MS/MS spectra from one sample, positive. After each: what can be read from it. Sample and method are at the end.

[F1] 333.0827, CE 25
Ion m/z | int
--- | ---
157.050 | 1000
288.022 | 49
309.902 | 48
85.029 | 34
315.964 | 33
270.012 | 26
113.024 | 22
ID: Losses from the precursor: C6H8O6 to 157.050. Low-mass fragments fit 157.050 C7H9O4+. Tentative formulas, best first: C13H17O10+ (44% of fragment height). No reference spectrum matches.

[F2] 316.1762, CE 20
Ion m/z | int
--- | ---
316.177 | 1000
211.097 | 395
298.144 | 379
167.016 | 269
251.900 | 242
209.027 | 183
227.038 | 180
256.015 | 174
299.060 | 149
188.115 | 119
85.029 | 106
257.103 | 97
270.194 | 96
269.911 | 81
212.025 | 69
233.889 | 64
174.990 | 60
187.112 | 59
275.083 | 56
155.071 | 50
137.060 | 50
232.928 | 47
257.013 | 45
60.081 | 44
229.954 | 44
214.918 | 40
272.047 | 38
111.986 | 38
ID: Losses from the precursor: C3H9N to 257.103. Low-mass fragments fit 155.071 C8H11O3+, 137.060 C8H9O2+, 85.029 C4H5O2+, 60.081 C3H10N+. No formula scored well. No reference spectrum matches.

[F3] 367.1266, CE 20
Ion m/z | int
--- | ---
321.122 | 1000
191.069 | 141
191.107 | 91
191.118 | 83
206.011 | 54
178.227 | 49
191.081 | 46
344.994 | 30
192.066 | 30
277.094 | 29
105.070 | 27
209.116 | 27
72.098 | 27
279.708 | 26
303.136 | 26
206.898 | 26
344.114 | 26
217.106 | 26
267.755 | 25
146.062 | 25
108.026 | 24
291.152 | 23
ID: Losses from the precursor: CH2O2 to 321.122. Tentative formulas, best first: C18H18F3N2O3+ (52% of fragment height); C18H20N2NaO5+ (49% of fragment height). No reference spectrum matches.

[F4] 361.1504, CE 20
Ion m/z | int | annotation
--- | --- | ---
109.065 | 1000 | C7H9O+
317.127 | 545 | 
167.107 | 472 | C10H15O2+
185.117 | 347 | C10H17O3+
149.096 | 201 | C10H13O+
207.054 | 173 | 
189.044 | 171 | 
361.146 | 112 | C16H25O9+ (precursor)
141.018 | 76 | C6H5O4+
281.090 | 64 | 
185.080 | 53 | C9H13O4+
227.021 | 51 | 
304.079 | 47 | 
208.768 | 46 | 
143.187 | 46 | 
313.719 | 45 | 
125.979 | 45 | 
181.164 | 45 | 
322.288 | 44 | 
300.086 | 43 | 
314.319 | 43 | 
156.808 | 43 | 
60.012 | 43 | 
123.080 | 42 | C8H11O+
107.085 | 41 | C8H11+
145.018 | 25 | 
ID: Best ion formula, uncertain: C16H25O9+. Confidence 0.69.

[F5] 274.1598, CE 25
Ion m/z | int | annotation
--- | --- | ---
196.113 | 1000 | C14H14N+ (C6H6 lost)
274.160 | 786 | C20H20N+ (precursor)
105.070 | 200 | C8H9+
181.089 | 151 | C13H11N+•
180.081 | 83 | C13H10N+ (C7H10 lost)
250.997 | 75 | 
187.035 | 59 | 
232.928 | 59 | 
251.899 | 47 | 
84.960 | 45 | 
185.001 | 44 | 
214.918 | 39 | 
223.904 | 38 | 
185.019 | 37 | 
195.909 | 32 | 
160.998 | 29 | 
232.986 | 29 | 
241.915 | 28 | 
269.007 | 27 | 
247.039 | 26 | 
250.902 | 23 | 
121.029 | 21 | 
232.014 | 21 | 
ID: C20H20N+; most likely C20H19N as [M+H]+. No structure assigned. A better scan would help confirm this. Confidence 0.87.
Chance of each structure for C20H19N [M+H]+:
- 0.33 N-phenyl-2-(1-phenylethyl)aniline, CC(c1ccccc1)c1ccccc1Nc1ccccc1
- 0.06 CC(c1ccccc1)c1cccc(-c2ccccc2)c1N (in silico)
- 0.61 something else

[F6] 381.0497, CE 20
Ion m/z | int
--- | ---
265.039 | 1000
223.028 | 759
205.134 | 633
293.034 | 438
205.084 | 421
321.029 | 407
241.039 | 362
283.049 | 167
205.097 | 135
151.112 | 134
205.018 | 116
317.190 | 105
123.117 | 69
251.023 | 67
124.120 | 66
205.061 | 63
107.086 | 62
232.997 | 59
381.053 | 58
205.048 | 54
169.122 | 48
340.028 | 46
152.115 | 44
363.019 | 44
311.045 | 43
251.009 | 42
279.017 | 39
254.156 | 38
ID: Losses from the precursor: C2H4O2 to 321.029, C6H8O6 to 205.018. Low-mass fragments fit 151.112 C10H15O+, 123.117 C9H15+, 107.086 C8H11+. No formula scored well. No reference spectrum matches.

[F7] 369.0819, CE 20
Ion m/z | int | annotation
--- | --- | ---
193.050 | 1000 | C10H9O4+
195.077 | 211 | 
193.144 | 74 | 
305.012 | 70 | 
217.032 | 52 | 
193.123 | 49 | 
327.077 | 45 | 
287.001 | 44 | 
252.098 | 43 | 
59.049 | 42 | C3H7O+
117.091 | 35 | 
169.134 | 34 | 
252.979 | 33 | 
288.980 | 33 | 
193.084 | 29 | 
369.083 | 22 | C16H17O10+ (precursor)
270.970 | 21 | 
85.029 | 21 | 
ID: C16H17O10+; most likely C16H16O10 as [M+H]+. No structure assigned. Confidence 0.82.
Chance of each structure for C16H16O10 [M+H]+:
- 0.09 Cc1cc(=O)oc2c(OC3OC(C(=O)O)C(O)C(O)C3O)c(O)ccc12
- 0.04 O=C(O)C1OC(Oc2ccc3cc(CO)oc(=O)c3c2)C(O)C(O)C1O
- 0.87 something else

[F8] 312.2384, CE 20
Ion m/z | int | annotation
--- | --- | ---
74.097 | 1000 | 
284.173 | 250 | 
239.149 | 199 | C10H23O6+ (C4H11N lost)
133.086 | 105 | C6H13O3+
288.880 | 105 | 
89.060 | 99 | C4H9O2+
266.162 | 94 | 
248.900 | 75 | 
271.026 | 74 | 
91.054 | 69 | C7H7+
197.128 | 64 | 
270.870 | 61 | 
225.072 | 61 | 
312.240 | 61 | C14H34NO6+ (precursor)
295.119 | 57 | 
151.075 | 55 | C9H11O2+
288.928 | 50 | 
169.134 | 50 | 
57.070 | 48 | C4H9+
232.066 | 44 | 
289.035 | 38 | 
149.023 | 37 | 
248.009 | 36 | 
230.891 | 34 | 
268.178 | 32 | 
266.982 | 32 | 
306.906 | 31 | 
279.091 | 31 | 
ID: Best ion formula, uncertain: C14H34NO6+. Confidence 0.88.

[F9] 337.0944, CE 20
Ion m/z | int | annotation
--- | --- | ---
237.067 | 1000 | C9H14N2NaO2S+
337.094 | 676 | C12H18N4NaO4S+ (precursor)
263.046 | 517 | C10H12N2NaO3S+ (C2H6N2O lost)
161.057 | 270 | C8H10NaO2+
276.158 | 103 | 
131.129 | 39 | 
ID: C12H18N4NaO4S+; most likely C12H18N4O4S as [M+Na]+. No structure assigned. Likely class: Furans. Another ion of the same compound would help confirm this. Confidence 0.87.

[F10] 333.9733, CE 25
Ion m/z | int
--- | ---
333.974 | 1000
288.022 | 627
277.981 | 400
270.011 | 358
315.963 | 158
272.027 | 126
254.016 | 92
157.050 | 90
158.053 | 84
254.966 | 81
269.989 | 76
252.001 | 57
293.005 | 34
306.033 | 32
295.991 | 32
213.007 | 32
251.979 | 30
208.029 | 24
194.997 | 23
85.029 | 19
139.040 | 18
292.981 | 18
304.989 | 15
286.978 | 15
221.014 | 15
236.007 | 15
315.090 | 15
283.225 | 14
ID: Losses from the precursor: H2O to 315.963, SO3 to 254.016. No formula scored well. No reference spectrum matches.

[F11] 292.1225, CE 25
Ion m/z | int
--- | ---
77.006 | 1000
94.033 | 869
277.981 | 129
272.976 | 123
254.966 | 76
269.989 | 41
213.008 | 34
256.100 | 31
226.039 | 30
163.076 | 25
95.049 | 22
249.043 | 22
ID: Tentative formulas, best first: C12H22NO5S+ (47% of fragment height). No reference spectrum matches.

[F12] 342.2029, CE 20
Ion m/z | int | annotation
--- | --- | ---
210.161 | 1000 | C11H20N3O+
342.203 | 264 | C16H28N3O5+ (precursor)
301.070 | 37 | 
237.076 | 31 | 
166.087 | 27 | 
315.064 | 26 | 
324.106 | 23 | 
275.071 | 22 | 
192.150 | 21 | 
ID: C16H28N3O5+; most likely C16H27N3O5 as [M+H]+. No structure assigned. Confidence 0.74.

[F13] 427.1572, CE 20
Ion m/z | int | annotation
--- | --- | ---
251.126 | 1000 | C12H20NaO4+
427.157 | 246 | C18H28NaO10+ (precursor)
251.092 | 106 | C13H15O5+
129.055 | 51 | C6H9O3+
178.226 | 39 | 
199.022 | 35 | 
147.065 | 33 | 
217.105 | 32 | 
233.116 | 29 | 
158.176 | 27 | 
269.212 | 25 | 
306.028 | 25 | 
384.956 | 24 | 
79.973 | 24 | 
92.058 | 23 | 
344.129 | 23 | 
217.965 | 22 | 
180.157 | 22 | 
386.861 | 21 | 
417.865 | 21 | 
137.956 | 20 | 
ID: Best ion formula, uncertain: C18H28NaO10+. Confidence 0.71.

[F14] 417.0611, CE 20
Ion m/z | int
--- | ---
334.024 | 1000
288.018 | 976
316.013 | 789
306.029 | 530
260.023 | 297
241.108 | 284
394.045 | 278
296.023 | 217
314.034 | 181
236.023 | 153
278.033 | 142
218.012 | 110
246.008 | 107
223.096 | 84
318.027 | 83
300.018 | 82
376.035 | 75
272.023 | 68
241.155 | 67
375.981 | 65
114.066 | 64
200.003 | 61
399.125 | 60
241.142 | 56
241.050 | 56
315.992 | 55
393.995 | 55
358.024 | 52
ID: Losses from the precursor: C5H7NO3 to 288.018. Low-mass fragments fit 114.066 C4H8N3O+. Tentative formulas, best first: C15H17N2O10S+ (82% of fragment height). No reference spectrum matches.

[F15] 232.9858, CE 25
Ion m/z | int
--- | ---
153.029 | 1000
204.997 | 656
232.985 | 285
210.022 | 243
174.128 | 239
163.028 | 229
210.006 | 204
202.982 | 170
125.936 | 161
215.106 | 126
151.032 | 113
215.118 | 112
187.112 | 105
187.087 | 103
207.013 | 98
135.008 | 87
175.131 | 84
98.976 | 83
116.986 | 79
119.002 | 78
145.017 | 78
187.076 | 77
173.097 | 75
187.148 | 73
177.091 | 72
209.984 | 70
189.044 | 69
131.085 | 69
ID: Losses from the precursor: SO3 to 153.029. No formula scored well. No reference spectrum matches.

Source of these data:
Organism listed for the study: Homo sapiens
Study: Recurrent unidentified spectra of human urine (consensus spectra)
